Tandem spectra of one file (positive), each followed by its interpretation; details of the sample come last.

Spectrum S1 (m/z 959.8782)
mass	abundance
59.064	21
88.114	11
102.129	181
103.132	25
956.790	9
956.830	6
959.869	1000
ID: Ion formula probably C61H116NO6+. The selected precursor is its M+1 isotope peak. RT = 10.5 min

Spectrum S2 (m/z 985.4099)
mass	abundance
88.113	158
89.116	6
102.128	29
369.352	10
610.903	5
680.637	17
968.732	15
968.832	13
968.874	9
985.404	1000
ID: By mass alone: 102.128 C6H16N+, 88.113 C5H14N+. RT = 10.5 min

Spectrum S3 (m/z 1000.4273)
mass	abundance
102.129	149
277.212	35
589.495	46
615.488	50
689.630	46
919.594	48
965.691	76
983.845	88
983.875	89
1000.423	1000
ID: No confident match or formula. RT = 10.5 min

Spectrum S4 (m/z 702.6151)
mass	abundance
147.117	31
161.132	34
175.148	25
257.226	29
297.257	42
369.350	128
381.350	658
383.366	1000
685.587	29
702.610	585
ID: Tentative formulas, best first: C48H80NO2+, score 0.86. Assuming C48H80NO2+: assigned ions: 383.366 C28H47+, 381.350 C28H45+, 369.350 C27H45+, 297.257 C22H33+. RT = 10.5 min

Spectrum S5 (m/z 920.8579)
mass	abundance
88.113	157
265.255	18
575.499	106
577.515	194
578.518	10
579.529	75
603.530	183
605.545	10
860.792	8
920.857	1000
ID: Ion formula probably C58H114NO6+. RT = 10.7 min

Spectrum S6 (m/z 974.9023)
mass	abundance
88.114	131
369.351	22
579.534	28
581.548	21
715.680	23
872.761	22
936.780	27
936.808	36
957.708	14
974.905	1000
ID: Ion formula probably C62H120NO6+. This scan alone may not settle the call. RT = 10.9 min

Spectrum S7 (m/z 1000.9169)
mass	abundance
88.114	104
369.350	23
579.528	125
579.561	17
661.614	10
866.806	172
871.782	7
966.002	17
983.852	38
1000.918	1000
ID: Ion formula probably C64H122NO6+. This scan alone may not settle the call. RT = 10.9 min

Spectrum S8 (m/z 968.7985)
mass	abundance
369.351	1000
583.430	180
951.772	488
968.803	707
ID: Ion formula probably C64H106NO5+. RT = 11.2 min.
Fragment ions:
- m/z 968.803 C64H106NO5+ (precursor)
- m/z 369.351 C27H45+

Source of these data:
Source: Rattus norvegicus
Run details: genotype: low capacity runner; treatment: caloric restriction 40%; material: plasma; feeding state: Fast; time: 52 weeks of diet; method: reversed phase LC-QTOF
Data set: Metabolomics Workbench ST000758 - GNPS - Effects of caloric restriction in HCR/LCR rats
